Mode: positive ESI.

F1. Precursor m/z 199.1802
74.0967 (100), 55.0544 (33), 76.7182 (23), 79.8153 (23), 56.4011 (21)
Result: Composition C11H23N2O+; not identified further. This scan alone may not settle the call. Estimated probability 0.94. RT 9.2 min. Collision energy 50.
Assigned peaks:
- 74.0967 = C4H12N+
- 55.0544 = C4H7+
Structure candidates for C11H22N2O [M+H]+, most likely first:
- 3-cyclohexyl-1,1-diethylurea, CCN(CC)C(=O)NC1CCCCC1 0.22
- something else 0.78

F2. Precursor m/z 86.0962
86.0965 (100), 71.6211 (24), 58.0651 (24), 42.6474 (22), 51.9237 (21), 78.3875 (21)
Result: Composition C5H12N+; not identified further. This scan alone may not settle the call. RT 9.2 min. Collision energy 50.

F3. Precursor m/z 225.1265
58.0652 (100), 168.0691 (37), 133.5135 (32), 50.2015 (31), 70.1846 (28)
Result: Composition C8H21N2O3S+; not identified further. Estimated probability 0.99. RT 9.2 min. Collision energy 50.
Assigned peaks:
- 168.0691 = C5H14NO3S+
- 58.0652 = C3H8N+
Structure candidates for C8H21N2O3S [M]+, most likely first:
- 3-aminopropyl-dimethyl-(3-sulfopropyl)azanium, C[N+](C)(CCCN)CCCS(=O)(=O)O 0.30
- something else 0.70

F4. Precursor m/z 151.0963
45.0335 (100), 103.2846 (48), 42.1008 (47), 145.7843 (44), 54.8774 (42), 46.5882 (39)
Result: Composition C6H15O4+; not identified further. This scan alone may not settle the call. Some main peaks are unassigned, so the spectrum may be mixed. RT 9.2 min. Collision energy 50.

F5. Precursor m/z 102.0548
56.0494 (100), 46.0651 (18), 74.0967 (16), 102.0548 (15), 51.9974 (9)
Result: Ion C4H8NO2+, likely [M+H]+ of C4H7NO2; structure open. Estimated probability 0.85. The spectrum may be mixed. RT 9.2 min. Collision energy 50.
Assigned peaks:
- 102.0548 = precursor
- 56.0494 = C3H6N+
- 46.0651 = C2H8N+

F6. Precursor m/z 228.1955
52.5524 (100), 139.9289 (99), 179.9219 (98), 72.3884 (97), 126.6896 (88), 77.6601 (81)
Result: Composition C13H26NO2+; not identified further. This scan alone may not settle the call. Some main peaks are unassigned, so the spectrum may be mixed. The spectrum may be mixed. RT 9.2 min. Collision energy 50.

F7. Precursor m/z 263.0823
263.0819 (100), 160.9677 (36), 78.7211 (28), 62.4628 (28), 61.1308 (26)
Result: Composition C8H20KN2O3S+; not identified further. Another ion of the same compound would help confirm this. RT 9.2 min. Collision energy 50.

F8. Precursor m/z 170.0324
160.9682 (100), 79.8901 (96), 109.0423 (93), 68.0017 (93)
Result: Composition C4H9KN3O2+; not identified further. Another ion of the same compound would help confirm this. The spectrum may be mixed. RT 9.2 min. Collision energy 50.

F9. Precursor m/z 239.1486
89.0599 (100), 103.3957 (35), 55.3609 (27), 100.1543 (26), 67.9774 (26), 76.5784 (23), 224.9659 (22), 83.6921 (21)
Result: [M+H]+ of C10H22O6; best candidate, uncertain: pentaethylene glycol, OCCOCCOCCOCCOCCO. Some main peaks are unassigned, so the spectrum may be mixed. RT 9.2 min. Collision energy 50.

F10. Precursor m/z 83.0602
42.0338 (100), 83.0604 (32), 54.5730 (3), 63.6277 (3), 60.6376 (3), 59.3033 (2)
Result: Composition C4H7N2+; not identified further. This scan alone may not settle the call. Estimated probability 0.97. RT 9.2 min. Collision energy 50.
Assigned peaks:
- 83.0604 = precursor
- 42.0338 = C2H4N+

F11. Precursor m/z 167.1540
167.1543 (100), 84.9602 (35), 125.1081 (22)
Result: Composition C10H19N2+; not identified further. This scan alone may not settle the call. RT 9.2 min. Collision energy 50.

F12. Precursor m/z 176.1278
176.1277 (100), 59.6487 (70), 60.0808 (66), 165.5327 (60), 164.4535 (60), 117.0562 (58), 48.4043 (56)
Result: Composition C8H18NO3+; not identified further. Some main peaks are unassigned, so the spectrum may be mixed. RT 9.2 min. Collision energy 50.

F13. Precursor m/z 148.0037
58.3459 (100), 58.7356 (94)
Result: Composition C2H7NNaO3S+; not identified further. Another ion of the same compound would help confirm this. Some main peaks are unassigned, so the spectrum may be mixed. RT 9.2 min. Collision energy 50.

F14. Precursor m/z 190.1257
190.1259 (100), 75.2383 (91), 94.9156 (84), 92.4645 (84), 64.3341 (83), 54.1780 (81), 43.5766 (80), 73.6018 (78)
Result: Composition C9H20NOS+; not identified further. This scan alone may not settle the call. Some main peaks are unassigned, so the spectrum may be mixed. RT 9.2 min. Collision energy 50.

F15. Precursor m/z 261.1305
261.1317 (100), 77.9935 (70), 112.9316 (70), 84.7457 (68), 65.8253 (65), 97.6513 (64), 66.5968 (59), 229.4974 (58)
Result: Composition C10H22NaO6+; not identified further. Another ion of the same compound would help confirm this. Some main peaks are unassigned, so the spectrum may be mixed. RT 9.2 min. Collision energy 50.

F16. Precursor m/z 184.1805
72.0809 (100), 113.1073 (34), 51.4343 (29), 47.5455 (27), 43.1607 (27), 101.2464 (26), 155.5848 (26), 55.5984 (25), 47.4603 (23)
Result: Composition C10H22N3+; not identified further. Some main peaks are unassigned, so the spectrum may be mixed. RT 9.2 min. Collision energy 50.

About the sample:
Organism or sample type: Homo sapiens (uninfected)
Instrument: Thermo Orbitrap Exploris 240
Treatment: vehicle (DMSO)
Health: uninfected
Time: 12 h
Material: red blood cells
Sample: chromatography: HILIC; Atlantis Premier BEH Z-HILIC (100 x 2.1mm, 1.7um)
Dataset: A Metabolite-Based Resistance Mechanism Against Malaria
